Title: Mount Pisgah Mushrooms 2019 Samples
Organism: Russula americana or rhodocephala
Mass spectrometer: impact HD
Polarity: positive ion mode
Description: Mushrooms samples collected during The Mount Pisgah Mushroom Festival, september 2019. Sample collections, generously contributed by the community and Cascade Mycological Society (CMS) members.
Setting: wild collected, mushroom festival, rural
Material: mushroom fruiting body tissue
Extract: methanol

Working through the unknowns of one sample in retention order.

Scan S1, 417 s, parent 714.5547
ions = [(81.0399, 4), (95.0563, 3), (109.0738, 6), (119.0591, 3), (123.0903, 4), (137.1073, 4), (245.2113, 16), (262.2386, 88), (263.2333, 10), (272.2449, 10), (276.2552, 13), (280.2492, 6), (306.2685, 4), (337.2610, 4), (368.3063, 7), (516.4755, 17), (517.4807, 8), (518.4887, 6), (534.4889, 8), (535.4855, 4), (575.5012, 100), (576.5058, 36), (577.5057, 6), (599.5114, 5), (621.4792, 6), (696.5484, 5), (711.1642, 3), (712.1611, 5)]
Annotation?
Tentatively the lipid HexCer 34:2;O3 (C40H75NO9, [M+H]+).

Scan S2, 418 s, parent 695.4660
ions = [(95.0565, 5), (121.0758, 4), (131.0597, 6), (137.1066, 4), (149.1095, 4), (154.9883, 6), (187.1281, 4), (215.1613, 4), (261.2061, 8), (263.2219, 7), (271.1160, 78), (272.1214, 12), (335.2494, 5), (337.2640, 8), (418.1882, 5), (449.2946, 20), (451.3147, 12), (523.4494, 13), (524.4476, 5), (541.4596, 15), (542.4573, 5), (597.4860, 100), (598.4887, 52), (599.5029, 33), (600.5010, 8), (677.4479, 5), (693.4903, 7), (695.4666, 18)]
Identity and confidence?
Losses from the precursor: H3PO4 to 597.4860. Tentative composition C39H68O8P+.

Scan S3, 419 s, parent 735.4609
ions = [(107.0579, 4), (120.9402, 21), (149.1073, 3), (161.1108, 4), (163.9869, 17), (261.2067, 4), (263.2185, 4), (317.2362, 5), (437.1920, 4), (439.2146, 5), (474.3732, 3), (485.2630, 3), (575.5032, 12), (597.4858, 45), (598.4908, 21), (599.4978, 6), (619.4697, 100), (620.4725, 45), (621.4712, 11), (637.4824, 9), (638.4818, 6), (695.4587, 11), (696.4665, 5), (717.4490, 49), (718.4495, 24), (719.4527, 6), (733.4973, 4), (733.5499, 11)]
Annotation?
Losses from the precursor: H2O to 717.4490. Tentative composition C39H69NaO9P+. A better scan would help confirm this.

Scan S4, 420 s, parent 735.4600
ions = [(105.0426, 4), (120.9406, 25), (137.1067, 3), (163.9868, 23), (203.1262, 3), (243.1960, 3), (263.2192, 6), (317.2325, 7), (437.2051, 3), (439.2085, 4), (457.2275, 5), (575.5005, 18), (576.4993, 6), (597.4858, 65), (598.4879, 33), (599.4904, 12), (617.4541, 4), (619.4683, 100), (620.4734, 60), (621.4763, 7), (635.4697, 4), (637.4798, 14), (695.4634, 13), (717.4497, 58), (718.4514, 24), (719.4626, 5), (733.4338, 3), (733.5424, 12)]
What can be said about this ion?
Losses from the precursor: H2O to 717.4497, H3PO4 to 637.4798. Tentative composition C39H69NaO9P+. A better scan would help confirm this.

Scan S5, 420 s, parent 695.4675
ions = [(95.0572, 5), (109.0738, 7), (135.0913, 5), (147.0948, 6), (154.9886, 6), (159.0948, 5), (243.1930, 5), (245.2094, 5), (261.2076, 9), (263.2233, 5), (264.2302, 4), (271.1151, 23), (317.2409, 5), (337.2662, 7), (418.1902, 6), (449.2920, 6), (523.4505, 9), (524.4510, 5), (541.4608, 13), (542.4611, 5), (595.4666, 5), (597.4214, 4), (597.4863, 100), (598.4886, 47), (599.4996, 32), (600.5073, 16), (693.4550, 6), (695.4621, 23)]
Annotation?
Tentative composition C39H68O8P+.

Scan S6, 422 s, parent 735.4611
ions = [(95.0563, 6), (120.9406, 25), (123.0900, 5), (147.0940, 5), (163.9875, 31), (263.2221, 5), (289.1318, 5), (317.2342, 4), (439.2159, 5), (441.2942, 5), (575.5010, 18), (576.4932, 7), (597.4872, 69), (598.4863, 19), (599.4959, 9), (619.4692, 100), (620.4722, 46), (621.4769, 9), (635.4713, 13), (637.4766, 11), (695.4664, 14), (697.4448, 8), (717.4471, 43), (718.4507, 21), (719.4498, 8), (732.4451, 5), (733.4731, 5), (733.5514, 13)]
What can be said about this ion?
Losses from the precursor: H2O to 717.4471. Tentative composition C39H69NaO9P+. A better scan would help confirm this.

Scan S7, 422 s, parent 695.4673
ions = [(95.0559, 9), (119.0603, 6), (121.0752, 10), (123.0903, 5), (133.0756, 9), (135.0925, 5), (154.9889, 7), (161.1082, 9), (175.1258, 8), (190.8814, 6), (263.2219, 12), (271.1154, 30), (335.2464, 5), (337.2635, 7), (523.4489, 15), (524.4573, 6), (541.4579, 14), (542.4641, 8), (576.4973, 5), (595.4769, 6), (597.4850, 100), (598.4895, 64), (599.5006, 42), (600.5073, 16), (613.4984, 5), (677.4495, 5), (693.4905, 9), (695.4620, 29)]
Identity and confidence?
Main product ions: 599.5006 C39H67O4+, 597.4850 C39H65O4+, 263.2219 C14H31O4+, 154.9889 C6H4O3P+. Tentative composition C39H68O8P+.

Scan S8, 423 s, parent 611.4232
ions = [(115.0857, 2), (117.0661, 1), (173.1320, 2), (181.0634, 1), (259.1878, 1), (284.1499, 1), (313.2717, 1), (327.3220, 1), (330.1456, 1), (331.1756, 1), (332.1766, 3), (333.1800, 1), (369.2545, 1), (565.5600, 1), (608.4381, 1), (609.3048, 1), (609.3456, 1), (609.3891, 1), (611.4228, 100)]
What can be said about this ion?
By mass alone: 173.1320 C13H17+, 117.0661 C4H9N2O2+, 115.0857 C5H11N2O+.

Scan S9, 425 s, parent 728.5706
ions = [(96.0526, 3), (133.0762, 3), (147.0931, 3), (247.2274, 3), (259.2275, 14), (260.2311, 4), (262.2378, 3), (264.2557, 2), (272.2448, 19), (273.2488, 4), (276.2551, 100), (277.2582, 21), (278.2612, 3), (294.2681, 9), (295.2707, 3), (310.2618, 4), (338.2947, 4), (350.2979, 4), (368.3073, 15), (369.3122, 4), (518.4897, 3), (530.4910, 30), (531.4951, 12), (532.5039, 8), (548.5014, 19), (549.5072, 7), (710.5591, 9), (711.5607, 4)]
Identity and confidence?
Tentative composition C41H78NO9+. A better scan would help confirm this.

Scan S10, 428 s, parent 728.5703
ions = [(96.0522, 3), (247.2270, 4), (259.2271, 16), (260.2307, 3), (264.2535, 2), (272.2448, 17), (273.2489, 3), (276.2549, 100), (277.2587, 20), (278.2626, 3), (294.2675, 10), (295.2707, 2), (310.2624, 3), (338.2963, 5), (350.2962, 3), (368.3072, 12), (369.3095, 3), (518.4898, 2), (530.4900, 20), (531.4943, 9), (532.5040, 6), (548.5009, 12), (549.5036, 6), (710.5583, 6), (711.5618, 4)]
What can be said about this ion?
Tentative composition C41H78NO9+. A better scan would help confirm this.

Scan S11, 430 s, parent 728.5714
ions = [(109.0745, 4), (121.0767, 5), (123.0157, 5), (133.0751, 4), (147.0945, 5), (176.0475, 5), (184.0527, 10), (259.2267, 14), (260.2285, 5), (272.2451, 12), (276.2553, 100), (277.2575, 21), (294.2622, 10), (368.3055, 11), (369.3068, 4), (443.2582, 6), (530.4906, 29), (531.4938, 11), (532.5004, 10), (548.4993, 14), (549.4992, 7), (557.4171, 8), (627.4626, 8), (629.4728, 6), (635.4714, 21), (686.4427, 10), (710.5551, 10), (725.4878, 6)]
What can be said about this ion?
Tentative composition C41H78NO9+. A better scan would help confirm this.

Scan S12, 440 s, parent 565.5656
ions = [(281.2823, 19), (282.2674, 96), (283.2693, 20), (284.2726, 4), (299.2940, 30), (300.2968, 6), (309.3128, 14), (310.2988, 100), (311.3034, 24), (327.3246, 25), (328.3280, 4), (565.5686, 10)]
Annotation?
Candidate ion formulas, none certain: C36H73N2O2+ (47% of fragment height).

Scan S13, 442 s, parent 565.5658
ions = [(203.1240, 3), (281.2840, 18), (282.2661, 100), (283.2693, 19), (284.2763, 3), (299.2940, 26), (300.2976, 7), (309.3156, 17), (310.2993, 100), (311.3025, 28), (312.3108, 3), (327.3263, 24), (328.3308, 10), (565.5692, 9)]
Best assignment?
Candidate ion formulas, none certain: C36H73N2O2+ (57% of fragment height).

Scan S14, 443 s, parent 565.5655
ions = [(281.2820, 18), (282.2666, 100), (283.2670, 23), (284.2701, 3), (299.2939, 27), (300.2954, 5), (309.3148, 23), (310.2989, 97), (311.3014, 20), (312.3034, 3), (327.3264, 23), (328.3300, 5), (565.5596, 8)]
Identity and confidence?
Candidate ion formulas, none certain: C36H73N2O2+ (59% of fragment height).

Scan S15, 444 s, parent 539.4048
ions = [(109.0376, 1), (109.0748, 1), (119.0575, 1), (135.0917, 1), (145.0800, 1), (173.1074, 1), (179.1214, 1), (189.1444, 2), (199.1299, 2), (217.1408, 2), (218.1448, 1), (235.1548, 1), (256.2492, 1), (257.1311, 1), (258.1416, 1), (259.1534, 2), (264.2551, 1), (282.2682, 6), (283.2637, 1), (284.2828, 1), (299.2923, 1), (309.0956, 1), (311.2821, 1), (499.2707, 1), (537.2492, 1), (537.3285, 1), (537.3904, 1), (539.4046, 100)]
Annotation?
By mass alone: 135.0917 C8H11N2+.

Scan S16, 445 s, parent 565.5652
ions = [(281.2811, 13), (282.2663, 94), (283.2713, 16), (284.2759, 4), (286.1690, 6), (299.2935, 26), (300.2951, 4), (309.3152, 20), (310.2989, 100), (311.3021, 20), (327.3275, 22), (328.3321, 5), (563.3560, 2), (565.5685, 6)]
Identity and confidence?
Candidate ion formulas, none certain: C36H73N2O2+ (62% of fragment height).

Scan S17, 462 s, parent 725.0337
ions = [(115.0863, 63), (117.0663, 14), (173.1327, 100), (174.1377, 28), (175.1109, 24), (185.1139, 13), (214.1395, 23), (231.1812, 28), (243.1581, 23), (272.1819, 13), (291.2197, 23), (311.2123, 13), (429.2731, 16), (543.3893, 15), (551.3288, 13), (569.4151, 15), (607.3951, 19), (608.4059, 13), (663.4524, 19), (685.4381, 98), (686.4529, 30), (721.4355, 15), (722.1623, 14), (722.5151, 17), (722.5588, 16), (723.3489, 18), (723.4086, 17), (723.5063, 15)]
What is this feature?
By mass alone: 173.1327 C13H17+, 115.0863 C5H11N2O+.

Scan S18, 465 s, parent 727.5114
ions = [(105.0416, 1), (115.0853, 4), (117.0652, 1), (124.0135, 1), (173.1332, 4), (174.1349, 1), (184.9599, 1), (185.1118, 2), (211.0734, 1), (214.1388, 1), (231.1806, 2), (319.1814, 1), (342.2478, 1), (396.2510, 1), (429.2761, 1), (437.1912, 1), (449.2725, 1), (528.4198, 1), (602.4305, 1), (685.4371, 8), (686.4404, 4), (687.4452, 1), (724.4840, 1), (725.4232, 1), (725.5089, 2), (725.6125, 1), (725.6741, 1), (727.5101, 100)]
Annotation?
By mass alone: 173.1332 C13H17+, 117.0652 C4H9N2O2+.

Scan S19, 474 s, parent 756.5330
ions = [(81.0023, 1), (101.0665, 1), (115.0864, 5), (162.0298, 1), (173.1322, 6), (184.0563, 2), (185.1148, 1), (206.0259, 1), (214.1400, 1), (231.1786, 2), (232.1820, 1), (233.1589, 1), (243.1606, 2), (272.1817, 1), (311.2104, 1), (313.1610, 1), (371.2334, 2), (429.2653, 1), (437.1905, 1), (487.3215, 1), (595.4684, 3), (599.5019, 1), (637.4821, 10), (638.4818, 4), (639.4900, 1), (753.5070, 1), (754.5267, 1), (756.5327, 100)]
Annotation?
By mass alone: 173.1322 C13H17+, 115.0864 C5H11N2O+.
